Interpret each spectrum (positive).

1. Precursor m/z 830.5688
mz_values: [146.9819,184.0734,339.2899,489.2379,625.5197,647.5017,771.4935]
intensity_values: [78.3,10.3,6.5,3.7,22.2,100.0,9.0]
ion: ["C2H5NaO4P+",null,"C21H39O3+",null,null,null,"C43H73NaO8P+ (loss of C3H9N)"]
Interpretation: Ion C46H82NNaO8P+, likely [M+Na]+ of C46H82NO8P; structure open. Likely class: Glycerophospholipids. It comes off at 53.7 min.

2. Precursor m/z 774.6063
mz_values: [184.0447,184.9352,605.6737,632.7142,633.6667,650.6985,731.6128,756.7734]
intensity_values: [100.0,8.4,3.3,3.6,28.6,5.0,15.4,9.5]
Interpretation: Ion formula probably C43H85NO8P+. A better scan would help confirm this. It comes off at 59.8 min.

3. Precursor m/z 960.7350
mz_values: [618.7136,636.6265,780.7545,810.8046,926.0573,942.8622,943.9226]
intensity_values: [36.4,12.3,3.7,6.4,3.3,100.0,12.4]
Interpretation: Ion formula probably C53H102NO13+. Much of the strong signal is not assigned to this ion. It comes off at 61.3 min.

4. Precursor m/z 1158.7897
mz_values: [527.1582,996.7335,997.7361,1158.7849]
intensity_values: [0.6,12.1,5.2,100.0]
ion: [null,"C54H103NNaO13+ (loss of C6H10O5)",null,"precursor"]
Interpretation: Tentatively CCCCCCCCCCCCCC=CC(O)C(COC1OC(CO)C(O)C(OC2OC(CO)C(O)C(O)C2O)C1OC1OC(CO)C(O)C(O)C1O)NC(=O)CCCCCCCCCCCCCCCCCCCCCCC or a related isomer (C60H113NO18, [M+Na]+). Likely class: Sphingolipids. It comes off at 61.4 min.
Candidates for C60H113NO18 [M+Na]+, with the chance of each: CCCCCCCCCCCCCC=CC(O)C(COC1OC(CO)C(O)C(OC2OC(CO)C(O)C(O)C2O)C1OC1OC(CO)C(O)C(O)C1O)NC(=O)CCCCCCCCCCCCCCCCCCCCCCC, p=28%; CCCCCCCCCCCCCC=CC(O)C(COC1OC(COC2OC(CO)C(OC3OC(CO)C(O)C(O)C3O)C(O)C2O)C(O)C(O)C1O)NC(=O)CCCCCCCCCCCCCCCCCCCCCCC, p=9%; CCCCCCCCCCCCCC=CC(O)C(COC1OC(CO)C(OC2OC(CO)C(OC3OC(CO)C(O)C(O)C3O)C(O)C2O)C(O)C1O)NC(=O)CCCCCCCCCCCCCCCCCCCCCCC, p=7%; iGb3Cer d18:1/24:0, CCCCCCCCCCCCCC=CC(O)C(COC1OC(CO)C(OC2OC(CO)C(O)C(OC3OC(CO)C(O)C(O)C3O)C2O)C(O)C1O)NC(=O)CCCCCCCCCCCCCCCCCCCCCCC, p=5%; none of these, p=51%

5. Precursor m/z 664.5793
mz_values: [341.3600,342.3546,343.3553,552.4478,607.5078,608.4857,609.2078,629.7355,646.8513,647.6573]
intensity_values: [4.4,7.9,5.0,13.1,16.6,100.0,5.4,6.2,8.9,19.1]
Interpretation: Ion formula probably C41H76NO5+. The selected precursor is its M+2 isotope peak. It comes off at 61.5 min.

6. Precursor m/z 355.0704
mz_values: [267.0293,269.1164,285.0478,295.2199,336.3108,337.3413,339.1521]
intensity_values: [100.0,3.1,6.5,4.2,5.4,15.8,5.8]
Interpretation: Reads as siloxane background ion. A better scan would help confirm this. It comes off at 67.7 min.

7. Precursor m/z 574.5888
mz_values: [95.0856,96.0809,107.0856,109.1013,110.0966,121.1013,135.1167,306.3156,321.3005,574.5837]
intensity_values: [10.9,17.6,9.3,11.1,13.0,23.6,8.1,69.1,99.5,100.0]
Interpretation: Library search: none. Formula candidates: C39H76NO+, score 0.14. By mass alone: 135.1167 C10H15+, 121.1013 C9H13+, 110.0966 C7H12N+, 109.1013 C8H13+, 107.0856 C8H11+, 96.0809 C6H10N+, 95.0856 C7H11+. It comes off at 68.2 min.

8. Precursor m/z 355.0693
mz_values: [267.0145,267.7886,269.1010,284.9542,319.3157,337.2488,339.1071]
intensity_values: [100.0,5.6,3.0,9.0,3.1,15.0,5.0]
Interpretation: Reads as siloxane background ion. A better scan would help confirm this. It comes off at 69.2 min.

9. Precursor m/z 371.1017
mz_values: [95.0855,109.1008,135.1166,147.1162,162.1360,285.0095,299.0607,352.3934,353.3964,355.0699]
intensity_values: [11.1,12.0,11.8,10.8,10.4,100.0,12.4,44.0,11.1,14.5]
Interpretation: Reads as siloxane background ion. It comes off at 74.7 min.

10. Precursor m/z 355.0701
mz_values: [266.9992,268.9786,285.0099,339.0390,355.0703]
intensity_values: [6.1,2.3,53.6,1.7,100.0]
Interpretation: Reads as siloxane background ion. It comes off at 75.1 min.

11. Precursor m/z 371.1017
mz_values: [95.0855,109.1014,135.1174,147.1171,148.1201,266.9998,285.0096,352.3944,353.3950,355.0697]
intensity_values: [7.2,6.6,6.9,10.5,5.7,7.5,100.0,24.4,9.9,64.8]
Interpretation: Reads as siloxane background ion. It comes off at 75.7 min.

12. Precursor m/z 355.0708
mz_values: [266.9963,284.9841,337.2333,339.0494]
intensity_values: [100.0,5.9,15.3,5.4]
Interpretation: Reads as siloxane background ion. A better scan would help confirm this. It comes off at 76.0 min.

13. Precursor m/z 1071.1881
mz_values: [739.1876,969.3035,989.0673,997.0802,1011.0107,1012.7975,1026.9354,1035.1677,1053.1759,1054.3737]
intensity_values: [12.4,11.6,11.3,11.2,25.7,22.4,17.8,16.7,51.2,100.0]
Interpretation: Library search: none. No formula scored well. Mass differences fit H2O to 1053.1759, 2 H2O to 1035.1677. It comes off at 77.9 min.

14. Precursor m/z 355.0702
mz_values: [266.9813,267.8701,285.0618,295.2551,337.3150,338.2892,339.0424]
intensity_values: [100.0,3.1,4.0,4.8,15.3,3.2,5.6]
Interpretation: Reads as siloxane background ion. A better scan would help confirm this. It comes off at 78.2 min.

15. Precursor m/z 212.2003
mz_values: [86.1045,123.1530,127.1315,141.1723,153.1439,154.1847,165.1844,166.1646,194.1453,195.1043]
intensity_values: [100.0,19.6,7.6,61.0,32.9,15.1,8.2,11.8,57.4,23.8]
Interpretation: Ion formula probably C13H26NO+. A better scan would help confirm this. Much of the strong signal is not assigned to this ion. It comes off at 79.7 min.

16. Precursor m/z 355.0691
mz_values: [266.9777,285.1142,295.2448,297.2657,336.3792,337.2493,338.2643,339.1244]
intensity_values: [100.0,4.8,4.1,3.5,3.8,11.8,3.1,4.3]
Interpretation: Reads as siloxane background ion. A better scan would help confirm this. It comes off at 80.4 min.

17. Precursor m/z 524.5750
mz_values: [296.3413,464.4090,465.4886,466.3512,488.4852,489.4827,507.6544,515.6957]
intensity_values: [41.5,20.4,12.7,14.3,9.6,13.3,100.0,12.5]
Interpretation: Ion formula probably C35H74NO+. A better scan would help confirm this. It comes off at 80.7 min.

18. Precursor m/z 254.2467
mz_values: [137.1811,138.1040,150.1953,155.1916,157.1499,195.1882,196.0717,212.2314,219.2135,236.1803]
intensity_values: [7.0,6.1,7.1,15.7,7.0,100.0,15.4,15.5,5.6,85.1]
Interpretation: Ion formula probably C16H32NO+. A better scan would help confirm this. Much of the strong signal is not assigned to this ion. It comes off at 80.7 min.

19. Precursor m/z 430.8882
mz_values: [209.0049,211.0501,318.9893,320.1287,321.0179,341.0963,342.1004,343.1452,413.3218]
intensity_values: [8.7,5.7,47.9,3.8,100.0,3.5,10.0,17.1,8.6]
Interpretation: Reads as inorganic or metal-containing ion. A better scan would help confirm this. It comes off at 81.4 min.

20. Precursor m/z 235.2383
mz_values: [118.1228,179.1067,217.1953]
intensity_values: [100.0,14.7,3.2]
ion: ["C6H16NO+ (loss of C6H15NO)",null,null]
Interpretation: Ion formula probably C12H31N2O2+. The call may need more than this one scan. It comes off at 82.2 min.

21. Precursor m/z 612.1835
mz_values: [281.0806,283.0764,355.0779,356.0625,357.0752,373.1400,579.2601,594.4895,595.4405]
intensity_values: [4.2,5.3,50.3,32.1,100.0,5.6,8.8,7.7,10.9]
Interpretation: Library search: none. Formula candidates: C27H35NO13P+, score 0.08. It comes off at 82.4 min.

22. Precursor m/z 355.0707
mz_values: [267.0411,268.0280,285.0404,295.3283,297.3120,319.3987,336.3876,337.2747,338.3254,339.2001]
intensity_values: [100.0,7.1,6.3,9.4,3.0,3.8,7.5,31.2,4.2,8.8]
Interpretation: Reads as siloxane background ion. A better scan would help confirm this. It comes off at 82.5 min.

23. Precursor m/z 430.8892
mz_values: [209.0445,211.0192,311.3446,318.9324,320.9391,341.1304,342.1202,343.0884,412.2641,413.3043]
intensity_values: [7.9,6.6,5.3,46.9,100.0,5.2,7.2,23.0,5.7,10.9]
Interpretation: Reads as inorganic or metal-containing ion. A better scan would help confirm this. It comes off at 83.5 min.

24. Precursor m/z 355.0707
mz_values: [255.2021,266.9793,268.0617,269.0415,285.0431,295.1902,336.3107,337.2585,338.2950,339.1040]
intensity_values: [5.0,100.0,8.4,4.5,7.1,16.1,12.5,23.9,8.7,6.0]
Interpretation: Reads as siloxane background ion. A better scan would help confirm this. It comes off at 84.8 min.

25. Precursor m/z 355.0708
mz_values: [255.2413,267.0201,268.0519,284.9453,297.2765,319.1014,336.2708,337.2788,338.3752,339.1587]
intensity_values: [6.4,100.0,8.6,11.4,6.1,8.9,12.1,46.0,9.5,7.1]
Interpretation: Reads as siloxane background ion. A better scan would help confirm this. It comes off at 87.0 min.

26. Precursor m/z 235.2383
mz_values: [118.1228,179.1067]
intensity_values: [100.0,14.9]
ion: ["C6H16NO+ (loss of C6H15NO)",null]
Interpretation: Ion formula probably C12H31N2O2+. The call may need more than this one scan. It comes off at 88.0 min.

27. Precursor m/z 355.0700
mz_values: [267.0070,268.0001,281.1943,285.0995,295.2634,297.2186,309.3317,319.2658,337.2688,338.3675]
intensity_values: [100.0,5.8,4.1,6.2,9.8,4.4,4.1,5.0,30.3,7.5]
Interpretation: Reads as siloxane background ion. A better scan would help confirm this. It comes off at 89.3 min.

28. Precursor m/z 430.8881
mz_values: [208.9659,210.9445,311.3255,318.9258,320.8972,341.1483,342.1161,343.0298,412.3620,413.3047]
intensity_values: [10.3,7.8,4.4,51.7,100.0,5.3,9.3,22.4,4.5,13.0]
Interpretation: Reads as inorganic or metal-containing ion. It comes off at 90.1 min.

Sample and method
Species: Homo sapiens
Mass spectrometer: LTQ Orbitrap Velos
Study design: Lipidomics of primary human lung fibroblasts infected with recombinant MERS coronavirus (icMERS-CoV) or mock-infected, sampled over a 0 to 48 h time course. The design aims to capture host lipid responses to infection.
Run details: material: primary lung fibroblasts; treatment: mock infection (control); time: 12 h; method: lipidomics LC-MS/MS, HSST3 column, positive mode
Title: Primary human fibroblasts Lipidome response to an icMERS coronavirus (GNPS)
